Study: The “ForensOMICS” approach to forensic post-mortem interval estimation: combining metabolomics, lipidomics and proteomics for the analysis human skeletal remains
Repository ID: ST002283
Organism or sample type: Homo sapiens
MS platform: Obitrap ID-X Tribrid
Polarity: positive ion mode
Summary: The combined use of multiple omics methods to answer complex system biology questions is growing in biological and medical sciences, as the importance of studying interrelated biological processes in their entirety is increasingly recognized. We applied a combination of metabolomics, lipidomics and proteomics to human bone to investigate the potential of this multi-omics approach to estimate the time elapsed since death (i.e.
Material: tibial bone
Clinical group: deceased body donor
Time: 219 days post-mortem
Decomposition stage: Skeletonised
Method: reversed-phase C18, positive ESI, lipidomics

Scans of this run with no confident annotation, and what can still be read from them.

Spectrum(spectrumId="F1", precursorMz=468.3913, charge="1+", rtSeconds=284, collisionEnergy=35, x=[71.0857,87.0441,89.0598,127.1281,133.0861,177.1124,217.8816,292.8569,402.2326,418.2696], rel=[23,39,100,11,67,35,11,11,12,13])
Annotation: Tentative composition C24H54NO7+. A better scan would help confirm this.
Ranked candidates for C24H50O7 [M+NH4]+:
  Hexaethylene glycol monododecyl ether, CCCCCCCCCCCCOCCOCCOCCOCCOCCOCCO (25%)
  CCCCCCCCCCCCCOCC(O)COCCOCCOCCOCCO (5%)
  something else (70%)
Peak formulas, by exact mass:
  m/z 87.0441 C4H7O2+
  m/z 71.0857 C5H11+

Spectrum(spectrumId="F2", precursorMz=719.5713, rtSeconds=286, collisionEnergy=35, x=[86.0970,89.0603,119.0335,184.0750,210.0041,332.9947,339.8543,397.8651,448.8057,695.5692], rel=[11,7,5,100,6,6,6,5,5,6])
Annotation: C39H80N2O7P+; most likely C39H79N2O7P as [M+H]+. No structure assigned.
Peak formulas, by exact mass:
  m/z 184.0750 C12H10NO+
  m/z 119.0335 C4H7O4+
  m/z 86.0970 C5H12N+

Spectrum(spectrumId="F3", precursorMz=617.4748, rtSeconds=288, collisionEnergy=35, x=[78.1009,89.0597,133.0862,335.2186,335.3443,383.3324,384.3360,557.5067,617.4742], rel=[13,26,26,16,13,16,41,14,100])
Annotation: C36H66NaO6+; most likely C36H66O6 as [M+Na]+. No structure assigned. A better scan would help confirm this.
Peak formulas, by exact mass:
  m/z 617.4742 C36H66NaO6+ precursor
  m/z 335.2186 C18H32NaO4+
